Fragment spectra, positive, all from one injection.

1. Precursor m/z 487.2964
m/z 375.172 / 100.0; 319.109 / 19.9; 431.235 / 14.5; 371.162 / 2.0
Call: [M+H]+ of C29H43O4P; best candidate, uncertain: CC(C)(C)c1cc2c(c(C(C)(C)C)c1)OP(=O)(O)Oc1c(cc(C(C)(C)C)cc1C(C)(C)C)C2. RT = 374 s.
Peak formulas, by exact mass: 319.109 C17H20O4P+; 375.172 C21H28O4P+; 431.235 C25H36O4P+ (C4H8 lost)
Candidates for C29H43O4P [M+H]+, with the chance of each: CC(C)(C)c1cc2c(c(C(C)(C)C)c1)OP(=O)(O)Oc1c(cc(C(C)(C)C)cc1C(C)(C)C)C2, p=52%; none of these, p=48%

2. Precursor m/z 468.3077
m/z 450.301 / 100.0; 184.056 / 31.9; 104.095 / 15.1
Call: Ion formula probably C22H47NO7P+. RT = 376 s

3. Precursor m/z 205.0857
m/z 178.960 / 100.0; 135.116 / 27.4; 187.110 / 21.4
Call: Ion formula probably C12H13O3+. A better scan would help confirm this. RT = 376 s

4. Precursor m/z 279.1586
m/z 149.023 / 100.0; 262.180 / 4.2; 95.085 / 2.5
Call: Tentatively Dibutyl phthalate, CCCCOC(=O)c1ccccc1C(=O)OCCCC or a related isomer (C16H22O4, [M+H]+). RT = 378 s.
Peak formulas, by exact mass: 149.023 C8H5O3+
Candidates for C16H22O4 [M+H]+, with the chance of each: Dibutyl phthalate, CCCCOC(=O)c1ccccc1C(=O)OCCCC, p=52%; Diisobutyl phthalate, CC(C)COC(=O)c1ccccc1C(=O)OCC(C)C, p=7%; MEHP, CCCCC(CC)COC(=O)c1ccccc1C(=O)O, p=5%; none of these, p=36%

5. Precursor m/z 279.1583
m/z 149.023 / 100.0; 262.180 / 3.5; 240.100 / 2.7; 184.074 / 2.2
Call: Tentatively Dibutyl phthalate, CCCCOC(=O)c1ccccc1C(=O)OCCCC or a related isomer (C16H22O4, [M+H]+). Likely class: Benzene and substituted derivatives. RT = 392 s.
Peak formulas, by exact mass: 149.023 C8H5O3+
Candidates for C16H22O4 [M+H]+, with the chance of each: Dibutyl phthalate, CCCCOC(=O)c1ccccc1C(=O)OCCCC, p=52%; Diisobutyl phthalate, CC(C)COC(=O)c1ccccc1C(=O)OCC(C)C, p=7%; MEHP, CCCCC(CC)COC(=O)c1ccccc1C(=O)O, p=5%; none of these, p=36%

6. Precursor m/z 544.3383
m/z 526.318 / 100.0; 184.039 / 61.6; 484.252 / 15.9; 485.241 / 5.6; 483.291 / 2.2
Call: Ion formula probably C28H51NO7P+. A better scan would help confirm this. Some main peaks are unassigned, so the spectrum may be mixed. RT = 396 s

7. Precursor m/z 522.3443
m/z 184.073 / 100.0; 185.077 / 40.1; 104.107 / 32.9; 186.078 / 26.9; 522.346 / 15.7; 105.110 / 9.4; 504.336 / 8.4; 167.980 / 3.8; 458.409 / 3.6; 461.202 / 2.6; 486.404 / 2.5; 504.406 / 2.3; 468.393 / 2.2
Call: Probably LPC 18:2, C26H50NO7P, as [M+H]+. What was isolated is the M+2 isotope of that ion. RT = 402 s

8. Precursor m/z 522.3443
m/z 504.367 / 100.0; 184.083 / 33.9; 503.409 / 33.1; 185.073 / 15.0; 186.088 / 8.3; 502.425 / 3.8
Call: Ion formula C26H51NO7P+; adduct and structure open. What was isolated is the M+2 isotope of that ion. RT = 403 s

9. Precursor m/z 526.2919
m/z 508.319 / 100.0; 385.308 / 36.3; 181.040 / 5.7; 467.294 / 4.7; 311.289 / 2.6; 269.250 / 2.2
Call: Ion formula C27H45NO7P+; adduct and structure open. A better scan would help confirm this. Some main peaks are unassigned, so the spectrum may be mixed. RT = 406 s

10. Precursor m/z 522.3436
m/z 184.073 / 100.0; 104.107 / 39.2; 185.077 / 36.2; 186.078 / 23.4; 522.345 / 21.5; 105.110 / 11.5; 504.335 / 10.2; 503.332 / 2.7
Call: Probably LPC 18:2, C26H50NO7P, as [M+H]+. What was isolated is the M+2 isotope of that ion. RT = 409 s

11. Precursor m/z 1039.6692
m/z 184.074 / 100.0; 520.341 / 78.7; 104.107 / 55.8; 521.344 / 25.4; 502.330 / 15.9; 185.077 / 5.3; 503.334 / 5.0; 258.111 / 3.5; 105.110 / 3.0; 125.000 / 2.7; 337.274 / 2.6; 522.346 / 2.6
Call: Ion formula probably C52H101N2O14P2+. RT = 410 s.
Peak formulas, by exact mass: 104.107 C5H14NO+; 184.074 C5H15NO4P+

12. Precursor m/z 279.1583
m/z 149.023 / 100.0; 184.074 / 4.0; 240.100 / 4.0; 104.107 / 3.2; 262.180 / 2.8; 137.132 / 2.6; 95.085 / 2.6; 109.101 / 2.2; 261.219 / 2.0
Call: Tentatively Dibutyl phthalate, CCCCOC(=O)c1ccccc1C(=O)OCCCC or a related isomer (C16H22O4, [M+H]+). Likely class: Benzene and substituted derivatives. RT = 417 s.
Peak formulas, by exact mass: 149.023 C8H5O3+
Candidates for C16H22O4 [M+H]+, with the chance of each: Dibutyl phthalate, CCCCOC(=O)c1ccccc1C(=O)OCCCC, p=51%; Diisobutyl phthalate, CC(C)COC(=O)c1ccccc1C(=O)OCC(C)C, p=7%; MEHP, CCCCC(CC)COC(=O)c1ccccc1C(=O)O, p=5%; none of these, p=37%

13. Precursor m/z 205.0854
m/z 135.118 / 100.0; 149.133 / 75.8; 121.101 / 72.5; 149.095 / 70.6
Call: Ion formula probably C12H13O3+. A better scan would help confirm this. RT = 418 s

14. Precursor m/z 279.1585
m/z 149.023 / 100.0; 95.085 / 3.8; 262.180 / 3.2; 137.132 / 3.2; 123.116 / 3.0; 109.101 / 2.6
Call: Tentatively Dibutyl phthalate, CCCCOC(=O)c1ccccc1C(=O)OCCCC or a related isomer (C16H22O4, [M+H]+). RT = 426 s.
Peak formulas, by exact mass: 149.023 C8H5O3+
Candidates for C16H22O4 [M+H]+, with the chance of each: Dibutyl phthalate, CCCCOC(=O)c1ccccc1C(=O)OCCCC, p=52%; Diisobutyl phthalate, CC(C)COC(=O)c1ccccc1C(=O)OCC(C)C, p=7%; MEHP, CCCCC(CC)COC(=O)c1ccccc1C(=O)O, p=5%; none of these, p=36%

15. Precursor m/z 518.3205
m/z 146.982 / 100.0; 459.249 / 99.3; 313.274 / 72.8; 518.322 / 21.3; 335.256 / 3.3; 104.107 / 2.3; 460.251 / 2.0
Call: Tentatively the lipid LPC 16:0 (C24H50NO7P, [M+Na]+). RT = 432 s.
Peak formulas, by exact mass: 146.982 C2H5NaO4P+; 313.274 C19H37O3+; 459.249 C21H41NaO7P+ (C3H9N lost); 518.322 C24H50NNaO7P+ precursor

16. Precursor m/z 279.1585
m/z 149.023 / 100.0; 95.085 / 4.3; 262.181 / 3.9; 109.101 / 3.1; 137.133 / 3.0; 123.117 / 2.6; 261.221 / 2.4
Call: Tentatively Dibutyl phthalate, CCCCOC(=O)c1ccccc1C(=O)OCCCC or a related isomer (C16H22O4, [M+H]+). RT = 435 s.
Peak formulas, by exact mass: 95.085 C7H11+; 149.023 C8H5O3+
Candidates for C16H22O4 [M+H]+, with the chance of each: Dibutyl phthalate, CCCCOC(=O)c1ccccc1C(=O)OCCCC, p=52%; Diisobutyl phthalate, CC(C)COC(=O)c1ccccc1C(=O)OCC(C)C, p=7%; MEHP, CCCCC(CC)COC(=O)c1ccccc1C(=O)O, p=5%; none of these, p=36%

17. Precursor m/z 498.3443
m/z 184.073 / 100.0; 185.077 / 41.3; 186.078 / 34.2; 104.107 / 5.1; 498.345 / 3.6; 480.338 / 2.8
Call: Ion formula probably C24H51NO7P+. What was isolated is the M+2 isotope of that ion. RT = 436 s

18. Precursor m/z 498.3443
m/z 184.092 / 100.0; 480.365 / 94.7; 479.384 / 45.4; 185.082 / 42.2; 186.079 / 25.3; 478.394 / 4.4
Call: Ion formula probably C24H51NO7P+. What was isolated is the M+2 isotope of that ion. RT = 437 s

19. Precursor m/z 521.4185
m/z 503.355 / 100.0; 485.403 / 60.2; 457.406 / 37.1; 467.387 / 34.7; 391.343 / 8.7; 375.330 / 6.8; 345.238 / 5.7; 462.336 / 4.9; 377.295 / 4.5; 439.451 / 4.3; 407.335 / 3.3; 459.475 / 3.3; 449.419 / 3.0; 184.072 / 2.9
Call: Ion formula probably C32H57O5+. RT = 440 s

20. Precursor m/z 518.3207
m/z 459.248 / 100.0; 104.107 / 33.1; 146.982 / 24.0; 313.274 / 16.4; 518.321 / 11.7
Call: Probably LPC 16:0, C24H50NO7P, as [M+Na]+. RT = 442 s.
Peak formulas, by exact mass: 104.107 C5H14NO+; 146.982 C2H5NaO4P+; 313.274 C19H37O3+; 459.248 C21H41NaO7P+ (C3H9N lost); 518.321 C24H50NNaO7P+ precursor

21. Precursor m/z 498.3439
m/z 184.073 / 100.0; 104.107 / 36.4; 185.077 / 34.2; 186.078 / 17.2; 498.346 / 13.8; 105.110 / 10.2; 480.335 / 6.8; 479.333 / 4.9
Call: Ion formula C24H51NO7P+; adduct and structure open. Likely class: Glycerophospholipids. What was isolated is the M+2 isotope of that ion. RT = 447 s

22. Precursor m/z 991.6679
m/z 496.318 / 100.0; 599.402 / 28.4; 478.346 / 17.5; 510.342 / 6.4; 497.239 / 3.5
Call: Ion formula C48H101N2O14P2+; adduct and structure open. A better scan would help confirm this. RT = 450 s

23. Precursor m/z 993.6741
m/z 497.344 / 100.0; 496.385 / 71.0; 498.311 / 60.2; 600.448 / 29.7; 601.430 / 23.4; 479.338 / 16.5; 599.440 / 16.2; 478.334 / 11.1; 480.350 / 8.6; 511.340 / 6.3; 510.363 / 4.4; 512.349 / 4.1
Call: Ion formula probably C48H101N2O14P2+. What was isolated is the M+2 isotope of that ion. RT = 453 s

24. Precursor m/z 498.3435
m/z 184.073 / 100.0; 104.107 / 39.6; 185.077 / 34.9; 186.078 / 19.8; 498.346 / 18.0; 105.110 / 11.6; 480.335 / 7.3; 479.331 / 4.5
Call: Ion formula probably C24H51NO7P+. What was isolated is the M+2 isotope of that ion. RT = 456 s

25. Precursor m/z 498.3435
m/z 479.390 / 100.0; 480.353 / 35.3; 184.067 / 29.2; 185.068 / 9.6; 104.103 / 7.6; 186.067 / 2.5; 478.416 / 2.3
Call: Ion formula probably C27H48NO7+. A better scan would help confirm this. Some main peaks are unassigned, so the spectrum may be mixed. RT = 456 s

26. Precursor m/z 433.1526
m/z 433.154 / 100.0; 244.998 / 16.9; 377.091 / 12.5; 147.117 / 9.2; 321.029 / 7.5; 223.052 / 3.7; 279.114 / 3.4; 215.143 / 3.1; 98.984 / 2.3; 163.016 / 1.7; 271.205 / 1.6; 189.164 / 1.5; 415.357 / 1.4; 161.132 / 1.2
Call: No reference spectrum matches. Ranked ion formulas (unconfirmed): C24H27NaO4P+, score 0.11. Precursor loses C4H8 to 377.091. Low-mass fragments fit 161.132 C12H17+, 147.117 C11H15+. RT = 457 s

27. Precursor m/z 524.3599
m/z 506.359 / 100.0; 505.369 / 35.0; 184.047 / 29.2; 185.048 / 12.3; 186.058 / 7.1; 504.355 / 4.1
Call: Ion formula C26H53NO7P+; adduct and structure open. What was isolated is the M+2 isotope of that ion. RT = 466 s

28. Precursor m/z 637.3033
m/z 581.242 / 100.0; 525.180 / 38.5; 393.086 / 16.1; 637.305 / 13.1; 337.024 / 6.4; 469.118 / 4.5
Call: Ion formula probably C33H51O8P2+. Another ion of the same compound would help confirm this. RT = 475 s.
Peak formulas, by exact mass: 393.086 C15H23O8P2+; 469.118 C21H27O8P2+; 525.180 C25H35O8P2+; 581.242 C29H43O8P2+ (C4H8 lost); 637.305 C33H51O8P2+ precursor

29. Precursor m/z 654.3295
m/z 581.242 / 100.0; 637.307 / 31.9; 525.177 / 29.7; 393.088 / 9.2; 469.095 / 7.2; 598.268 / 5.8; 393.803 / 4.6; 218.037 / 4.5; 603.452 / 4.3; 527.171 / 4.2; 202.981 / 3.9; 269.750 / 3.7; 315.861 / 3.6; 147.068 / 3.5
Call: Ion formula probably C33H54NO8P2+. RT = 476 s.
Peak formulas, by exact mass: 525.177 C25H35O8P2+; 581.242 C29H43O8P2+ (C4H11N lost); 598.268 C29H46NO8P2+ (C4H8 lost); 637.307 C33H51O8P2+ (NH3 lost)
Candidates for C33H50O8P2 [M+NH4]+, with the chance of each: CC(C)(C)c1ccc(OP2(=O)OCC3(CO2)COP(=O)(Oc2ccc(C(C)(C)C)cc2C(C)(C)C)OC3)c(C(C)(C)C)c1, p=33%; none of these, p=67%

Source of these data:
Sample origin: Homo sapiens
MS platform: LTQ Velos ETD
This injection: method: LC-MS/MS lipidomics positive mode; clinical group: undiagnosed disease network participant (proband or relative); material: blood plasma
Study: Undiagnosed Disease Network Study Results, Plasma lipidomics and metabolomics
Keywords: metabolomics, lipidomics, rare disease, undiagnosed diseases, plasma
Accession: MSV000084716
